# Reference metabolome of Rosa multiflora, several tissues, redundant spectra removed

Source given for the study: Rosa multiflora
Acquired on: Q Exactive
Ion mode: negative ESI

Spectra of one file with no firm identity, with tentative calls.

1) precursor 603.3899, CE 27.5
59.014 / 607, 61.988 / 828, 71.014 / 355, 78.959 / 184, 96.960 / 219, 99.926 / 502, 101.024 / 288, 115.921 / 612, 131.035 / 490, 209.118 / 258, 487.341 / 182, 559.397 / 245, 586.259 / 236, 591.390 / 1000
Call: Ion formula probably C35H55O8-.
Peak formulas, by exact mass: 209.118: C12H17O3-; 131.035: C5H7O4-; 101.024: C4H5O3-; 71.014: C3H3O2-; 59.014: C2H3O2-

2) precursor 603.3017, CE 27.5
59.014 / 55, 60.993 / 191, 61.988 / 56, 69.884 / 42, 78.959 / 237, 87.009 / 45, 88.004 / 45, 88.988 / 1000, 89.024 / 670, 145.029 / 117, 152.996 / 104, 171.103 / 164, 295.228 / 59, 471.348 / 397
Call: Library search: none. No confident formula. By mass alone: 171.103 C9H15O3-, 89.024 C3H5O3-, 59.014 C2H3O2-.

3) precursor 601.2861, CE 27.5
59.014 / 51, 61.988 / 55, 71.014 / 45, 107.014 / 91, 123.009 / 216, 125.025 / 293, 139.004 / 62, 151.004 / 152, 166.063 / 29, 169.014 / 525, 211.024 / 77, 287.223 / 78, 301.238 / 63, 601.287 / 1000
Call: Ion formula probably C29H45O13-.
Peak formulas, by exact mass: 601.287: C29H45O13- precursor; 287.223: C16H31O4-; 211.024: C9H7O6-; 169.014: C7H5O5-; 125.025: C6H5O3-; 71.014: C3H3O2-; 59.014: C2H3O2-
